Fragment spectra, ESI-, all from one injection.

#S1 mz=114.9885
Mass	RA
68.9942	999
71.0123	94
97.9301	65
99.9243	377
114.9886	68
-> Reads as inorganic or metal-containing ion. This scan alone may not settle the call. Confidence 0.78. The spectrum may be mixed. Observed at 33.1 min. Energy setting: 21.5.

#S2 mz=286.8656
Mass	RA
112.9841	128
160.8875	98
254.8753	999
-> Reads as inorganic or metal-containing ion. This scan alone may not settle the call. Confidence 0.78. Observed at 33.1 min. Energy setting: 21.5.

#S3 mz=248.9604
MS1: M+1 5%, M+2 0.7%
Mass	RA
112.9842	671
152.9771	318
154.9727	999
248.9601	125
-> Reads as inorganic or metal-containing ion. Confidence 0.80. Observed at 33.1 min. Energy setting: 21.5.

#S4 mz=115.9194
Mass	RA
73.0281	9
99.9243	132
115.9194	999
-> Reads as inorganic or metal-containing ion. This scan alone may not settle the call. Confidence 0.78. Observed at 33.1 min. Energy setting: 21.5.

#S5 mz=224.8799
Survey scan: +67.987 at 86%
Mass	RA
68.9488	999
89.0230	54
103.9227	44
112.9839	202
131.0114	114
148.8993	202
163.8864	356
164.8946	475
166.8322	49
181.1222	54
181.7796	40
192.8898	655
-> Reads as inorganic or metal-containing ion. Confidence 0.80. Observed at 33.2 min. Energy setting: 21.5.

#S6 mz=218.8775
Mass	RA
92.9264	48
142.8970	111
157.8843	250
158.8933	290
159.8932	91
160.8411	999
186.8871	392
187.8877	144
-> Reads as inorganic or metal-containing ion. Confidence 0.80. The spectrum may be mixed. Observed at 33.2 min. Energy setting: 21.5.

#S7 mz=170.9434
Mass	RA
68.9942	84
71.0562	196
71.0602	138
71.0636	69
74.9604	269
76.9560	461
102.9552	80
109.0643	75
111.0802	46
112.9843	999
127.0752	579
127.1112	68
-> Reads as inorganic or metal-containing ion. Confidence 0.80. The spectrum may be mixed. Observed at 33.2 min. Energy setting: 21.5.

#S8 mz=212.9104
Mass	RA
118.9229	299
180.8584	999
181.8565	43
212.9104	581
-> Reads as inorganic or metal-containing ion. Confidence 0.80. The spectrum may be mixed. Observed at 33.2 min. Energy setting: 21.5.

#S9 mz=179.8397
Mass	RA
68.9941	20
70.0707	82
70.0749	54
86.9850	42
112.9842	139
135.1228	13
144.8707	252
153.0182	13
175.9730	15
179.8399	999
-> Reads as inorganic or metal-containing ion. Confidence 0.80. Observed at 33.2 min. Energy setting: 21.5.

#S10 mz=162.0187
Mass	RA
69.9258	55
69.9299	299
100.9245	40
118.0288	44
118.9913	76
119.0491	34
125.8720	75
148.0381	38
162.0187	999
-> Reads as inorganic or metal-containing ion. Confidence 0.80. Observed at 33.2 min. Energy setting: 21.5.

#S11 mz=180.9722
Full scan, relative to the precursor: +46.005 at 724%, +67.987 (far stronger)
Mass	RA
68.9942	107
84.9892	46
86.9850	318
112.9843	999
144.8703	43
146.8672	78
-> Reads as inorganic or metal-containing ion. Confidence 0.80. Observed at 33.2 min. Energy setting: 21.5.

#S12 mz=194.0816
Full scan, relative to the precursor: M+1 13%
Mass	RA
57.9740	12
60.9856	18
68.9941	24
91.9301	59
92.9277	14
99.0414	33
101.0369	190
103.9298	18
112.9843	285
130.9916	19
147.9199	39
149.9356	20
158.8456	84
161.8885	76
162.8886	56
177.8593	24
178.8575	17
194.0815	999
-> Reads as inorganic or metal-containing ion. This scan alone may not settle the call. Confidence 0.78. Observed at 33.2 min. Energy setting: 21.5.

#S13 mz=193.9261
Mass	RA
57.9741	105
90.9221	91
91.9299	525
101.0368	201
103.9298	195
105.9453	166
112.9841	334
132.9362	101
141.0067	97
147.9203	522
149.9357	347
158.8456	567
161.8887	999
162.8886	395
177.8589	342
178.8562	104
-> Reads as inorganic or metal-containing ion. Confidence 0.80. The spectrum may be mixed. Observed at 33.2 min. Energy setting: 21.5.

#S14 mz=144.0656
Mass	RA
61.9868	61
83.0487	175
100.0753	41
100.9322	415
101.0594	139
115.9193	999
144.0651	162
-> Reads as inorganic or metal-containing ion. Confidence 0.80. Observed at 33.2 min. Energy setting: 21.5.

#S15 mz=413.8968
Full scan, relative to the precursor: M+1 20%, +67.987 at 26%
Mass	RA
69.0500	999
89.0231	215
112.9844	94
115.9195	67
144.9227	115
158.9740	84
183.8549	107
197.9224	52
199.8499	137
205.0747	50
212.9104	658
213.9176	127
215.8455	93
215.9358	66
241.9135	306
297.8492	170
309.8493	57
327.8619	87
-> Reads as inorganic or metal-containing ion. Confidence 0.80. Observed at 33.2 min. Energy setting: 21.5.

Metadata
Source: Solanum lycopersicum
MS platform: Thermo Q Exactive Plus Orbitrap
Treatment: control (no waterlogging)
Method: C30 reversed phase, negative mode
Strain: Moneymaker
Material: roots
Extract: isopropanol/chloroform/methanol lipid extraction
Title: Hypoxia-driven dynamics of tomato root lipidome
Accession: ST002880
